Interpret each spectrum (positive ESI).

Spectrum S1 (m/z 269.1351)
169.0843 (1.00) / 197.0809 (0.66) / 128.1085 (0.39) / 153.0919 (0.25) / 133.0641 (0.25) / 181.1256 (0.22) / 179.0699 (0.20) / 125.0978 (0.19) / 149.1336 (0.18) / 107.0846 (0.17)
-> Precursor loses C6H10O5 to 107.0846. Small ions: 149.1336 C11H17+, 128.1085 C7H14NO+, 125.0978 C8H13O+. RT 214 s.

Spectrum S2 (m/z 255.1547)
195.1348 (1.00) <C10H20NaO2+> / 149.1297 (0.76) / 167.1396 (0.66) <C9H20NaO+> / 139.0723 (0.64) <C6H12NaO2+> / 109.0995 (0.62) / 151.1454 (0.60) / 137.0934 (0.38) <C7H14NaO+> / 135.0781 (0.37) <C7H12NaO+> / 107.0845 (0.33) / 111.0785 (0.30) <C5H12NaO+>
-> Ion formula probably C12H24NaO4+. A better scan would help confirm this. RT 238 s.

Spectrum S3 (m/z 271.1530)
169.0845 (1.00) <C9H13O3+> / 197.0796 (0.39) <C10H13O4+> / 128.1124 (0.38) / 109.1017 (0.32) <C8H13+> / 181.1190 (0.26) / 161.1322 (0.25) <C12H17+> / 125.0988 (0.23) / 105.0715 (0.21) <C8H9+> / 133.0655 (0.20) <C9H9O+> / 123.0800 (0.20) <C8H11O+>
-> Ion formula probably C14H23O5+. RT 215 s.
Ranked candidates for C14H22O5 [M+H]+: 0.14 diethyl 5-oxocyclooctane-1,1-dicarboxylate, CCOC(=O)C1(C(=O)OCC)CCCC(=O)CCC1; 0.86 something else

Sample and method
Organism or sample type: Homo sapiens
Instrument: maXis
Sample metadata: method: organic extract, maXis; material: gastrointestinal mucosal biopsy or stool
Title: Human dataset
